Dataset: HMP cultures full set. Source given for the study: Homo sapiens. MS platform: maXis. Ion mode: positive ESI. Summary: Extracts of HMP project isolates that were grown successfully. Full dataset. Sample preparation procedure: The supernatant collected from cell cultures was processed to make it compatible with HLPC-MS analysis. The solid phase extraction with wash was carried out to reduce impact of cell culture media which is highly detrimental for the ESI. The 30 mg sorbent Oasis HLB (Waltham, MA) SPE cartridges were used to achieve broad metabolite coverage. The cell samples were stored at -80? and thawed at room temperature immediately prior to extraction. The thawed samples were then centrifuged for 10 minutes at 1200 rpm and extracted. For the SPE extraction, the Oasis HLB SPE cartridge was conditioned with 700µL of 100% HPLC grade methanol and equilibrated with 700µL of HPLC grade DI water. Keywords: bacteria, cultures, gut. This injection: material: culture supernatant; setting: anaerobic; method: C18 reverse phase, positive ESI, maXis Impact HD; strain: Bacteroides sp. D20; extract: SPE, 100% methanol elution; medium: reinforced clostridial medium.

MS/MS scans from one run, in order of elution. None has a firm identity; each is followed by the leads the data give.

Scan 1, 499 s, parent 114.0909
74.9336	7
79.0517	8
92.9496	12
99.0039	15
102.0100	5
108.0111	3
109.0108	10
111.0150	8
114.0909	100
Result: Ion formula probably C6H12NO+.

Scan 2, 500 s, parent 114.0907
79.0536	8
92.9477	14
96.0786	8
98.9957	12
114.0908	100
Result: Composition C6H12NO+; not identified further. A better scan would help confirm this.

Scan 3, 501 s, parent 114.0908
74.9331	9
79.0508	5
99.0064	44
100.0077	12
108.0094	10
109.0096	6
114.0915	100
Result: Ion formula probably C6H12NO+.

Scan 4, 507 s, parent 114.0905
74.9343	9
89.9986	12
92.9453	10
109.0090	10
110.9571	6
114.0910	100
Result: Ion formula probably C6H12NO+. A better scan would help confirm this.

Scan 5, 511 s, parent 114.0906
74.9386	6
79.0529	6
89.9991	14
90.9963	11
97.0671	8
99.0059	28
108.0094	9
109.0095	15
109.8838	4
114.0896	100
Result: Ion formula probably C6H12NO+. A better scan would help confirm this.

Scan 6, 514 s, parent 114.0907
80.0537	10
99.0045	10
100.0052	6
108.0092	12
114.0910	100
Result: Ion formula probably C6H12NO+.

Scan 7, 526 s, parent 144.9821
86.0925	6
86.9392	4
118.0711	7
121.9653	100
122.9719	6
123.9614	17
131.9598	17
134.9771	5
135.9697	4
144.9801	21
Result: Likely inorganic or metal-containing ion.

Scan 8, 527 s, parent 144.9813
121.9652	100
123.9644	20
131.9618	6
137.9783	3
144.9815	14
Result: Likely inorganic or metal-containing ion.

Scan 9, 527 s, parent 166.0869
103.0553	14
104.0551	5
120.0805	100	C8H10N+ phenylalanine immonium
125.0810	9
126.0790	4
148.0875	4
166.0897	23
Result: Likely Phenylalanine, NC(Cc1ccccc1)C(=O)O (C9H11NO2, [M+H]+). Likely class: Carboxylic acids and derivatives. A better scan would help confirm this.
Ranked candidates for C9H11NO2 [M+H]+: 0.79 Phenylalanine, NC(Cc1ccccc1)C(=O)O; 0.21 other

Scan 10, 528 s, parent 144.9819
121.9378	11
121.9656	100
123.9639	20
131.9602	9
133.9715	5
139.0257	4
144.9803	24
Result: Likely inorganic or metal-containing ion.

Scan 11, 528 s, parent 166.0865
77.0381	6	C6H5+ phenyl
103.0541	6	C8H7+ (loss of CH5NO2)
110.1010	9
118.0569	7
120.0799	100	C8H10N+ phenylalanine immonium
121.0812	23
124.0862	25
125.0859	5
137.1102	4
149.0611	6
150.0640	6
166.0889	21
Result: Likely Phenylalanine, NC(Cc1ccccc1)C(=O)O (C9H11NO2, [M+H]+). Likely class: Carboxylic acids and derivatives.
Ranked candidates for C9H11NO2 [M+H]+: 0.86 Phenylalanine, NC(Cc1ccccc1)C(=O)O; 0.14 other

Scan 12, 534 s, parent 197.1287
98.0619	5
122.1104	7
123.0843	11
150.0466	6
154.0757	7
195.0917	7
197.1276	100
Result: Ion formula probably C10H17N2O2+.

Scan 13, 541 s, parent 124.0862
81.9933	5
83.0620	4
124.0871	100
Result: Composition C6H10N3+; not identified further. A better scan would help confirm this.

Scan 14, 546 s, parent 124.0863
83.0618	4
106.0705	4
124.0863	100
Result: Composition C6H10N3+; not identified further. A better scan would help confirm this.

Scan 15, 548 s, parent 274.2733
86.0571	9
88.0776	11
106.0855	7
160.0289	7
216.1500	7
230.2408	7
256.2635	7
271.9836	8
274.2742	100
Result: Composition C16H36NO2+; not identified further.

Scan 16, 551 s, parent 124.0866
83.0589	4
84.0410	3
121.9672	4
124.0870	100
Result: Ion formula probably C6H10N3+.

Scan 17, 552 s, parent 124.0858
83.0600	13	C4H7N2+ (loss of C2H3N)
83.0732	7
124.0862	100	precursor
Result: Composition C6H10N3+; not identified further. A better scan would help confirm this.

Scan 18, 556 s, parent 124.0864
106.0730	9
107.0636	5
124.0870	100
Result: Composition C6H10N3+; not identified further. A better scan would help confirm this.

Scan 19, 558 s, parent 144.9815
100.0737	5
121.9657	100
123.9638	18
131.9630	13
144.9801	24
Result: Likely inorganic or metal-containing ion.

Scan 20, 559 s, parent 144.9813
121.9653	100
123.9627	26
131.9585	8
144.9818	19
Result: Likely inorganic or metal-containing ion.

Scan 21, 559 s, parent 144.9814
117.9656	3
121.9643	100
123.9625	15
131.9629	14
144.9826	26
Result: Likely inorganic or metal-containing ion.

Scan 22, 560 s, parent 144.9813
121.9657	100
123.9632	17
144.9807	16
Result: Likely inorganic or metal-containing ion.
